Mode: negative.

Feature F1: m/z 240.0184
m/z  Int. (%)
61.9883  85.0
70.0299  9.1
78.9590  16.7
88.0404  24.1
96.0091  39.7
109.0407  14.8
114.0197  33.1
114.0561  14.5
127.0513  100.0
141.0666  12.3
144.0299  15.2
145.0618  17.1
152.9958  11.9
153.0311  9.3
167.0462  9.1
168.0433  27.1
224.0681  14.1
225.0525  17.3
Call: The ion is C6H10NO7S-. A better scan would help confirm this. Some main peaks are unassigned, so the spectrum may be mixed. Observed at 0.7 min. Energy setting: 30.

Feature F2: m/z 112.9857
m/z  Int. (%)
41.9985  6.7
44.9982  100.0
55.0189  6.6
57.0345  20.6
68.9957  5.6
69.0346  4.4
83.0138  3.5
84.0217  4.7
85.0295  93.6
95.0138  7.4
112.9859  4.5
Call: Likely formula C2HF3O2 ([M-H]-, ion C2F3O2-). Some main peaks are unassigned, so the spectrum may be mixed. The spectrum may be mixed. Observed at 0.7 min. Energy setting: 30.

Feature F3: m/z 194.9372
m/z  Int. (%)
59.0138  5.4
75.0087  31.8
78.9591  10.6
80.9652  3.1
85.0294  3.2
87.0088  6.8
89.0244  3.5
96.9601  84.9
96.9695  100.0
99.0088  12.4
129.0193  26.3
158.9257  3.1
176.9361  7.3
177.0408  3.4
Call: Probably not a sample metabolite as such: salt cluster ion, H4O8SP-. The spectrum may be mixed. Observed at 0.7 min. Energy setting: 30.

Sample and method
Species: Lacticaseibacillus casei
Mass spectrometer: Thermo Orbitrap Exploris 120
Material: bacterial cells
Genotype: wild type
Treatment: hydrogen peroxide oxidative stress
Dose: 1.5 mM
Method: negative ion mode, reversed phase
Medium: MRS
Time: 2 hours
Title: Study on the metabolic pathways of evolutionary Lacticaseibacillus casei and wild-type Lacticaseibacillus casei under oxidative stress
